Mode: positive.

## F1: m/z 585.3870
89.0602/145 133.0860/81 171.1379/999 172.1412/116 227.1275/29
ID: Tentatively CCCCCCCC(=O)OCCOCCOCCOCCOCCOCCOCCOCCOCCOCCO (C28H56O12, [M+H]+). (p = 0.55). Eluted at 4.6 min.
Peak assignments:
- m/z 89.0602 C4H9O2+
- m/z 171.1379 C10H19O2+
Possible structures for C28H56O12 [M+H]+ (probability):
- CCCCCCCC(=O)OCCOCCOCCOCCOCCOCCOCCOCCOCCOCCO 0.55
- CCCCC(CC)C(=O)OCCOCCOCCOCCOCCOCCOCCOCCOCCOCCO 0.11
- not listed 0.34

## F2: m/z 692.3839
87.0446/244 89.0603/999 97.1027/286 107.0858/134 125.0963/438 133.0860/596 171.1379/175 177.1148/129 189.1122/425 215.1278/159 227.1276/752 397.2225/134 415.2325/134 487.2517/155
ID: C33H58NO14+; most likely C33H54O14 as [M+NH4]+. No structure assigned. This scan alone may not settle the call. (p = 0.77). Eluted at 4.7 min.
Peak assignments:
- m/z 87.0446 C4H7O2+
- m/z 89.0603 C4H9O2+
- m/z 107.0858 C8H11+
- m/z 125.0963 C8H13O+
- m/z 171.1379 C10H19O2+
- m/z 189.1122 C9H17O4+
- m/z 215.1278 C11H19O4+
- m/z 227.1276 C12H19O4+
- m/z 397.2225 C21H33O7+
- m/z 415.2325 C21H35O8+
- m/z 487.2517 C24H39O10+

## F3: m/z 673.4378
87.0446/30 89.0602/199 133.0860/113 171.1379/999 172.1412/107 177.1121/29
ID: Tentatively CCCCCCCC(=O)OCCOCCOCCOCCOCCOCCOCCOCCOCCOCCOCCOCCO (C32H64O14, [M+H]+). Class: Fatty Acyls. (p = 0.69). Eluted at 4.7 min.
Peak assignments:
- m/z 89.0602 C4H9O2+
- m/z 171.1379 C10H19O2+
Possible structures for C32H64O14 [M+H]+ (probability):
- CCCCCCCC(=O)OCCOCCOCCOCCOCCOCCOCCOCCOCCOCCOCCOCCO 0.69
- CCCCC(CC)C(=O)OCCOCCOCCOCCOCCOCCOCCOCCOCCOCCOCCOCCO 0.08
- not listed 0.23

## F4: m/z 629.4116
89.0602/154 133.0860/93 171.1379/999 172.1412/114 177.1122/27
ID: Tentatively CCCCCCCC(=O)OCCOCCOCCOCCOCCOCCOCCOCCOCCOCCOCCO (C30H60O13, [M+H]+). (p = 0.68). Eluted at 4.6 min.
Peak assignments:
- m/z 89.0602 C4H9O2+
- m/z 171.1379 C10H19O2+
Possible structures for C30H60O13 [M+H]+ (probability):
- CCCCCCCC(=O)OCCOCCOCCOCCOCCOCCOCCOCCOCCOCCOCCO 0.68
- CCCCC(CC)C(=O)OCCOCCOCCOCCOCCOCCOCCOCCOCCOCCOCCO 0.07
- not listed 0.25

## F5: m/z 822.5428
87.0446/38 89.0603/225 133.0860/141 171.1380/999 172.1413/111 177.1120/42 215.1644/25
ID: [M+NH4]+ of C38H76O17, probably CCCCCCCC(=O)OCCOCCOCCOCCOCCOCCOCCOCCOCCOCCOCCOCCOCCOCCOCCO. (p = 0.73). Eluted at 4.7 min.
Peak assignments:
- m/z 89.0603 C4H9O2+ (piece *CCOCCO)
- m/z 171.1380 C10H19O2+ (piece *CCOC(=O)CCCCCCC)
Possible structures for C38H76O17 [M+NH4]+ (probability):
- CCCCCCCC(=O)OCCOCCOCCOCCOCCOCCOCCOCCOCCOCCOCCOCCOCCOCCOCCO 0.73
- CCCCC(CC)C(=O)OCCOCCOCCOCCOCCOCCOCCOCCOCCOCCOCCOCCOCCOCCOCCO 0.04
- not listed 0.23

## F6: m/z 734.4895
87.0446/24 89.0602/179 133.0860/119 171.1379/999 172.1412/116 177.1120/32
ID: [M+NH4]+ of C34H68O15, probably CCCCCCCC(=O)OCCOCCOCCOCCOCCOCCOCCOCCOCCOCCOCCOCCOCCO. Class: Fatty Acyls. (p = 0.74). Eluted at 4.6 min.
Peak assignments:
- m/z 89.0602 C4H9O2+ (piece *CCOCCO)
- m/z 171.1379 C10H19O2+ (piece *CCOC(=O)CCCCCCC)
Possible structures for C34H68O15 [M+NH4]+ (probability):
- CCCCCCCC(=O)OCCOCCOCCOCCOCCOCCOCCOCCOCCOCCOCCOCCOCCO 0.74
- CCCCC(CC)C(=O)OCCOCCOCCOCCOCCOCCOCCOCCOCCOCCOCCOCCOCCO 0.04
- not listed 0.22

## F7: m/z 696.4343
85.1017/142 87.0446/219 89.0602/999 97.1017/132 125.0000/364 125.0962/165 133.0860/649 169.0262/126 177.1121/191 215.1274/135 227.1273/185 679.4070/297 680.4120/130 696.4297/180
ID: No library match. No confident formula. Precursor loses NH3 to 679.4070. Fragments with one fitting formula: 97.1017 C7H13+, 89.0602 C4H9O2+, 87.0446 C4H7O2+, 85.1017 C6H13+. Often a marker: 89.0602 (polyethylene glycol unit); isomers are possible. Eluted at 4.8 min.

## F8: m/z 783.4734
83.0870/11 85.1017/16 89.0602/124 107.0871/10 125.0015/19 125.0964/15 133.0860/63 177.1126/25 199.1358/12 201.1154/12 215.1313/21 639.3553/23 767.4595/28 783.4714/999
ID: Tentatively CCCCCCCC(=O)OCCOCCOCCOCCOCCOCCOCCOCCOCCOCCOCCOCCOCCOCCO (C36H72O16, [M+Na]+). Class: Fatty Acyls. Another ion of the same compound would help confirm this. (p = 0.67). Eluted at 4.7 min.
Peak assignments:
- m/z 85.1017 C6H13+
- m/z 89.0602 C4H9O2+
- m/z 125.0964 C8H13O+
- m/z 639.3553 C28H56NaO14+
- m/z 783.4714 precursor

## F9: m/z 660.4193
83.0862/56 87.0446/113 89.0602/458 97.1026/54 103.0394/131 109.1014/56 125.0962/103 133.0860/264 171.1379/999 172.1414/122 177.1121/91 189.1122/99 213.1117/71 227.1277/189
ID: Tentatively CCCCCCCC(=O)OCCOCCOCCOCCOCCOCCOCCOCCOCCOCCOCC(=O)O (C30H58O14, [M+NH4]+). This scan alone may not settle the call. (p = 0.56). Eluted at 4.7 min.
Peak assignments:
- m/z 83.0862 C6H11+
- m/z 87.0446 C4H7O2+
- m/z 89.0602 C4H9O2+
- m/z 103.0394 C4H7O3+
- m/z 109.1014 C8H13+
- m/z 125.0962 C8H13O+
- m/z 171.1379 C10H19O2+
- m/z 189.1122 C9H17O4+
- m/z 213.1117 C11H17O4+
- m/z 227.1277 C12H19O4+
Possible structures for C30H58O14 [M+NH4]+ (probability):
- CCCCCCCC(=O)OCCOCCOCCOCCOCCOCCOCCOCCOCCOCCOCC(=O)O 0.56
- not listed 0.44

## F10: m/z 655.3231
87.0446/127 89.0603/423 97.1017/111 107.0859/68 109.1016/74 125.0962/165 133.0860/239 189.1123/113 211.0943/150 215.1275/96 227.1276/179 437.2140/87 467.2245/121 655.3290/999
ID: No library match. No confident formula. Fragments with one fitting formula: 109.1016 C8H13+, 107.0859 C8H11+, 97.1017 C7H13+, 89.0603 C4H9O2+, 87.0446 C4H7O2+. Often a marker: 89.0603 (polyethylene glycol unit); isomers are possible. Eluted at 4.7 min.

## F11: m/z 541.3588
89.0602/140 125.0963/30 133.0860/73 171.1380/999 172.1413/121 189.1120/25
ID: Tentatively CCCCCCCC(=O)OCCOCCOCCOCCOCCOCCOCCOCCOCCO (C26H52O11, [M+H]+). (p = 0.51). Eluted at 4.6 min.
Peak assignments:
- m/z 89.0602 C4H9O2+
- m/z 171.1380 C10H19O2+
Possible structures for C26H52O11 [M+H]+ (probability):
- CCCCCCCC(=O)OCCOCCOCCOCCOCCOCCOCCOCCOCCO 0.51
- CCCCC(CC)C(=O)OCCOCCOCCOCCOCCOCCOCCOCCOCCO 0.14
- not listed 0.35

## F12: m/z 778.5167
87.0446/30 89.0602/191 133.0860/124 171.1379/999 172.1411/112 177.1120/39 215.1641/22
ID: [M+NH4]+ of C36H72O16, probably CCCCCCCC(=O)OCCOCCOCCOCCOCCOCCOCCOCCOCCOCCOCCOCCOCCOCCO. Class: Fatty Acyls. (p = 0.72). Eluted at 4.7 min.
Peak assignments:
- m/z 89.0602 C4H9O2+ (piece *CCOCCO)
- m/z 171.1379 C10H19O2+ (piece *CCOC(=O)CCCCCCC)
Possible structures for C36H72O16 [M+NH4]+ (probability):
- CCCCCCCC(=O)OCCOCCOCCOCCOCCOCCOCCOCCOCCOCCOCCOCCOCCOCCO 0.72
- CCCCC(CC)C(=O)OCCOCCOCCOCCOCCOCCOCCOCCOCCOCCOCCOCCOCCOCCO 0.04
- not listed 0.24

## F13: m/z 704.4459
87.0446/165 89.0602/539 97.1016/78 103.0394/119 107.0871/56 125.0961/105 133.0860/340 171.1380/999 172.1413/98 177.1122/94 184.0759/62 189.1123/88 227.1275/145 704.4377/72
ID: Tentative composition C32H66NO15+. This scan alone may not settle the call. (p = 0.55). Eluted at 4.7 min.
Peak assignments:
- m/z 87.0446 C4H7O2+
- m/z 89.0602 C4H9O2+
- m/z 97.1016 C7H13+
- m/z 103.0394 C4H7O3+
- m/z 125.0961 C8H13O+
- m/z 171.1380 C10H19O2+
- m/z 184.0759 C12H10NO+
- m/z 189.1123 C9H17O4+
- m/z 227.1275 C12H19O4+
- m/z 704.4377 precursor
Possible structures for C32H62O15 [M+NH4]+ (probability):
- CCCCCCCC(=O)OCCOCCOCCOCCOCCOCCOCCOCCOCCOCCOCCOCC(=O)O 0.24
- not listed 0.76

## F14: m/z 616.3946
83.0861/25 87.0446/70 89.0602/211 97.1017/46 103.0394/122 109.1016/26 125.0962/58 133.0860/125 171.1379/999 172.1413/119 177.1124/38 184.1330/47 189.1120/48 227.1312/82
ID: [M+NH4]+ of C28H54O13, probably CCCCCCCC(=O)OCCOCCOCCOCCOCCOCCOCCOCCOCCOCC(=O)O. Class: Carboxylic acids and derivatives. (p = 0.71). Eluted at 4.7 min.
Peak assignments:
- m/z 87.0446 C4H7O2+
- m/z 89.0602 C4H9O2+
- m/z 97.1017 C7H13+
- m/z 103.0394 C4H7O3+ (piece *CCOCC(=O)O)
- m/z 125.0962 C8H13O+
- m/z 171.1379 C10H19O2+ (piece *CCOC(=O)CCCCCCC)
- m/z 184.1330 C10H18NO2+
- m/z 189.1120 C9H17O4+
Possible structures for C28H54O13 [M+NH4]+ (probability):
- CCCCCCCC(=O)OCCOCCOCCOCCOCCOCCOCCOCCOCCOCC(=O)O 0.71
- CCCCC(CC)C(=O)OCCOCCOCCOCCOCCOCCOCCOCCOCCOCC(=O)O 0.04
- not listed 0.25

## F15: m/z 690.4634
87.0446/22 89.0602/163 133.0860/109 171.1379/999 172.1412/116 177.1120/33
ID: [M+NH4]+ of C32H64O14, probably CCCCCCCC(=O)OCCOCCOCCOCCOCCOCCOCCOCCOCCOCCOCCOCCO. Class: Fatty Acyls. (p = 0.77). Eluted at 4.6 min.
Peak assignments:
- m/z 89.0602 C4H9O2+ (piece *CCOCCO)
- m/z 171.1379 C10H19O2+ (piece *CCOC(=O)CCCCCCC)
Possible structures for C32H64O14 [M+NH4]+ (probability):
- CCCCCCCC(=O)OCCOCCOCCOCCOCCOCCOCCOCCOCCOCCOCCOCCO 0.77
- not listed 0.23

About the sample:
Species: Homo sapiens
Acquired on: Q Exactive
Preparation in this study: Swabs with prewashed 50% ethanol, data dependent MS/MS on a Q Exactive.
Material: skin or object surface swab
Extract: 50% ethanol swab
Project: MS Group 4 Person 4.1 through 4.4
